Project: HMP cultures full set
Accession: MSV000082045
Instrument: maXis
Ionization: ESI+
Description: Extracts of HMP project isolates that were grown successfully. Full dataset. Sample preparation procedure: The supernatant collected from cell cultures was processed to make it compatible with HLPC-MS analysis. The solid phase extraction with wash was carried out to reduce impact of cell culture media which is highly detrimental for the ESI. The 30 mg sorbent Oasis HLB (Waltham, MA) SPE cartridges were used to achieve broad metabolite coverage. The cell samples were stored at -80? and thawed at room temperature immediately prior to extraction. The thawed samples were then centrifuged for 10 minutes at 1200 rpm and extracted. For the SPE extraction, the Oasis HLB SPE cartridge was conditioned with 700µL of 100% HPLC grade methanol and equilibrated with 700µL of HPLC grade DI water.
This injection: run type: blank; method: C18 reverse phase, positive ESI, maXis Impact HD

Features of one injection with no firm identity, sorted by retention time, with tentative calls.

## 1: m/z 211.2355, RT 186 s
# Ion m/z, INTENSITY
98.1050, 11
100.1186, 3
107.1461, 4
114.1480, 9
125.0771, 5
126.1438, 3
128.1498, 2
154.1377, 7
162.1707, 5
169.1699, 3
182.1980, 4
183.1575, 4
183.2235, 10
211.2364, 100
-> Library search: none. No formula scored well.

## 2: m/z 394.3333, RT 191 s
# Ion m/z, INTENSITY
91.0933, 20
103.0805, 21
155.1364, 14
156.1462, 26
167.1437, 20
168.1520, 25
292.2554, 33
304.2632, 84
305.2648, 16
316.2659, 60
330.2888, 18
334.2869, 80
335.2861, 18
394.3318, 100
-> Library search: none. No formula scored well. Low-mass fragments fit 167.1437 C11H19O+.

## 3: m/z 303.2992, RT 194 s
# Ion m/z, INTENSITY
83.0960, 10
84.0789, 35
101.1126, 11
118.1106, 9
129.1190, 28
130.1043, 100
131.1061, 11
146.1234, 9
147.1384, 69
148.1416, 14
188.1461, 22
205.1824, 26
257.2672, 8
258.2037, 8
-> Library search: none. No formula scored well. Low-mass fragments fit 147.1384 C8H19O2+.

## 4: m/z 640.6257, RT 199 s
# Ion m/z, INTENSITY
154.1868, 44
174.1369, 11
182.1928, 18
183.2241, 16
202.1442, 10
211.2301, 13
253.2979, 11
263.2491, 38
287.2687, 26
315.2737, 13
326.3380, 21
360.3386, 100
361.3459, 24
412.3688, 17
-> Best ion formula, uncertain: C40H82NO4+. Much of the strong signal is not assigned to this ion.

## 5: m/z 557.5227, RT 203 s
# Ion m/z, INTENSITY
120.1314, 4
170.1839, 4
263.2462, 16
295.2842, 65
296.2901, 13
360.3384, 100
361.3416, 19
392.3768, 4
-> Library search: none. Candidate ion formulas, none certain: C33H69N2O4+ 0.10.

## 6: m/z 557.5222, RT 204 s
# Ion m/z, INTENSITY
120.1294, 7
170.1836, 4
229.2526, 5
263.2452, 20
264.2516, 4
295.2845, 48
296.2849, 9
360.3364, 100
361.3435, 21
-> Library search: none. Candidate ion formulas, none certain: C33H69N2O4+ 0.12.

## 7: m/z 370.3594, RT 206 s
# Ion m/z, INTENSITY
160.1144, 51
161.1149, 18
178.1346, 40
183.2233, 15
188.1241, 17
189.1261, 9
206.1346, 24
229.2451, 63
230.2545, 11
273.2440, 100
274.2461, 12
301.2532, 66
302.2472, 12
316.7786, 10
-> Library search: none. No formula scored well.

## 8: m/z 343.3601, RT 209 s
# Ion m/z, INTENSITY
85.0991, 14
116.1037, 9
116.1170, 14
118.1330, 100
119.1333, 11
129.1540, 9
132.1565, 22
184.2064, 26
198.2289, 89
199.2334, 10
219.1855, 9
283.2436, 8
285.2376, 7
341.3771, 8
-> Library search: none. No formula scored well. Low-mass fragments fit 118.1330 C5H16N3+, 116.1170 C5H14N3+.

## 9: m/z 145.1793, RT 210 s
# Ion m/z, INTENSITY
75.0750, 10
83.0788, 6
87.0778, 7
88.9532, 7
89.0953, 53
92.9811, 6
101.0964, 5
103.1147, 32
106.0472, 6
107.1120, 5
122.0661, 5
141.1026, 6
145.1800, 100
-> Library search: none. No formula scored well.

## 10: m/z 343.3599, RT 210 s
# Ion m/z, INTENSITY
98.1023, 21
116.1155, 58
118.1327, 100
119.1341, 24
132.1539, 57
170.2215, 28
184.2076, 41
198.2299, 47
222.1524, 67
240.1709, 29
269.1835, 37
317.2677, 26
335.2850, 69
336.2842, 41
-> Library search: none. No formula scored well. Low-mass fragments fit 118.1327 C5H16N3+.

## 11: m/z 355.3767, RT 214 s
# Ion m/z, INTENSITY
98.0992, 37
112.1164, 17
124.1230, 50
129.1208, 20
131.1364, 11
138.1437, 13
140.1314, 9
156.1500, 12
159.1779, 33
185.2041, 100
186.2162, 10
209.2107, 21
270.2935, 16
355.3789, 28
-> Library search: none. No formula scored well.

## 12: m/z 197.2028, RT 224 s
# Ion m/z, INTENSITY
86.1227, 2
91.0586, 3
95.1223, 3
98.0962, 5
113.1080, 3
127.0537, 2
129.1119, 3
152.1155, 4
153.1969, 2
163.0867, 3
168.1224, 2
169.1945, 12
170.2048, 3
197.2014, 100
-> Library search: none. No formula scored well. Low-mass fragments fit 113.1080 C6H13N2+, 98.0962 C6H12N+.

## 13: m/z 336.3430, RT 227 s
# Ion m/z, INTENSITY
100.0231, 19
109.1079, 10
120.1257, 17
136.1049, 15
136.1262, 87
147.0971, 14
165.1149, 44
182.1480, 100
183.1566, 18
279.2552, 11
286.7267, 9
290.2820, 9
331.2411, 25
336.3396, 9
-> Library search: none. No formula scored well.

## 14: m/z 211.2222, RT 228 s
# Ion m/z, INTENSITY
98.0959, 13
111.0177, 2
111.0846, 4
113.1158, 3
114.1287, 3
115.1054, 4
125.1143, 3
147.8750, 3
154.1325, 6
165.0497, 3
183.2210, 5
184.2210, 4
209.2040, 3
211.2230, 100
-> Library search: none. No formula scored well.

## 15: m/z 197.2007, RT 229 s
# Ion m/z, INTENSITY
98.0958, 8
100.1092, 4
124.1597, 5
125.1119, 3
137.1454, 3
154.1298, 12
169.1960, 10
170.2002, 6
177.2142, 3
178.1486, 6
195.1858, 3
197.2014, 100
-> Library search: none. No formula scored well. Low-mass fragments fit 169.1960 C12H25+, 98.0958 C6H12N+.

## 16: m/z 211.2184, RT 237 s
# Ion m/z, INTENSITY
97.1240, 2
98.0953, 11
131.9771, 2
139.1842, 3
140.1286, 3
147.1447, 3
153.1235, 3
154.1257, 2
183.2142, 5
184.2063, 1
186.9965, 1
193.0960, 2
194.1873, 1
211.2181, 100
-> Best ion formula, uncertain: C13H27N2+. A better scan would help confirm this.

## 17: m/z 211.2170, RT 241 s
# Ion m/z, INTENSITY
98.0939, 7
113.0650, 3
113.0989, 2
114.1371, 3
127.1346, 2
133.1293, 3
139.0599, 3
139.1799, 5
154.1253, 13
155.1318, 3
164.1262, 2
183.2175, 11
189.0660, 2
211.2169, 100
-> Best ion formula, uncertain: C13H27N2+. A better scan would help confirm this.

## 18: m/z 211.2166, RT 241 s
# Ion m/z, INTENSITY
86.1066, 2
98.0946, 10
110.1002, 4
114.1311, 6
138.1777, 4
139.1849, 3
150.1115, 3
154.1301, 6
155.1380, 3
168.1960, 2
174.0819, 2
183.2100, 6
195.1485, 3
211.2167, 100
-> Ion C13H27N2+, likely [M+H]+ of C13H26N2; structure open.

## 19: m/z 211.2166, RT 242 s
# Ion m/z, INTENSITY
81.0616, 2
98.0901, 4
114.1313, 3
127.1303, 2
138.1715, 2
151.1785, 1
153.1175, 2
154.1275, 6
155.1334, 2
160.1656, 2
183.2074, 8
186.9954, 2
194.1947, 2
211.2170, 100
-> Best ion formula, uncertain: C13H27N2+. A better scan would help confirm this.

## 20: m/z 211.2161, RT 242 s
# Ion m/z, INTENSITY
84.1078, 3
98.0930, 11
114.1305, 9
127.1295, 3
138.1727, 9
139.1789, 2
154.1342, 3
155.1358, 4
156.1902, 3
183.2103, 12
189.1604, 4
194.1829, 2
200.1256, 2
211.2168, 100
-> Best ion formula, uncertain: C13H27N2+.

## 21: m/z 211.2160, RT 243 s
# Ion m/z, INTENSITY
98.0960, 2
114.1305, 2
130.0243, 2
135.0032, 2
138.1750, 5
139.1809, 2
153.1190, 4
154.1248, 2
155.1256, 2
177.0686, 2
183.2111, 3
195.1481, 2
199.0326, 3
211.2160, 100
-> Best ion formula, uncertain: C13H27N2+. A better scan would help confirm this.

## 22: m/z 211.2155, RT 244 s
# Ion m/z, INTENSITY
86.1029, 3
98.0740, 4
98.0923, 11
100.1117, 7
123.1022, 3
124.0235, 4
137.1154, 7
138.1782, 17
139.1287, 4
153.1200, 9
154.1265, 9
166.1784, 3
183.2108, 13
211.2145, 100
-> Best ion formula, uncertain: C13H27N2+. A better scan would help confirm this.

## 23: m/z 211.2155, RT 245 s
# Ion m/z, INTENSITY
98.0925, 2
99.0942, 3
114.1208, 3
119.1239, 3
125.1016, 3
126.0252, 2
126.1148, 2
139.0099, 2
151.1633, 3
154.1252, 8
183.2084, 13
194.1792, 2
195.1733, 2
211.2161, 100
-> Best ion formula, uncertain: C13H27N2+. A better scan would help confirm this.

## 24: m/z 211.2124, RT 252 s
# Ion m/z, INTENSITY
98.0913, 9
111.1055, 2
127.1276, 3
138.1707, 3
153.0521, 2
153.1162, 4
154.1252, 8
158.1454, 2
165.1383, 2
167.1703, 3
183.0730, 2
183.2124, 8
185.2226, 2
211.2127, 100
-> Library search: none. No formula scored well.

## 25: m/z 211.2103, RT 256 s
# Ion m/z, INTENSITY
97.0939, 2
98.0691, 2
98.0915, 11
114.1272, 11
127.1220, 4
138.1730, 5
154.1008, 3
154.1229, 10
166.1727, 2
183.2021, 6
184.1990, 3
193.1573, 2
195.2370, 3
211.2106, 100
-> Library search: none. No formula scored well. Losses from the precursor: HCN to 184.1990.

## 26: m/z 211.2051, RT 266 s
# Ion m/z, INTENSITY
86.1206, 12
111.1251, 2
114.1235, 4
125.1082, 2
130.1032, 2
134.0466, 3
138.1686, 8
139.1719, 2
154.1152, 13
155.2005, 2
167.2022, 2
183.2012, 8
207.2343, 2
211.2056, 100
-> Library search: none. No formula scored well.

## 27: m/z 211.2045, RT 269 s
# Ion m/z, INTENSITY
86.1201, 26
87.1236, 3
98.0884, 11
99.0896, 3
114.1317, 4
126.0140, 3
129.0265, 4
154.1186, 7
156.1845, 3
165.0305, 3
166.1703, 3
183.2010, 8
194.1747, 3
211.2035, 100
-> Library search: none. No formula scored well.

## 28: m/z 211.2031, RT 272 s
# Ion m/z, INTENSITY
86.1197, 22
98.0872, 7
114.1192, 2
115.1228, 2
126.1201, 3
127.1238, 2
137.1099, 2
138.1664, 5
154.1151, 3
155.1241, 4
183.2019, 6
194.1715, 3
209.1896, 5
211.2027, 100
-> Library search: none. No formula scored well.

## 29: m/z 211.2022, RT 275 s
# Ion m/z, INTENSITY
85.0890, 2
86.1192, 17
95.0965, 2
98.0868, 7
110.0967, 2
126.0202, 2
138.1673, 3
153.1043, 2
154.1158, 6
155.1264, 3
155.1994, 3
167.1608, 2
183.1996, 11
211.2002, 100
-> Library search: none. No formula scored well.
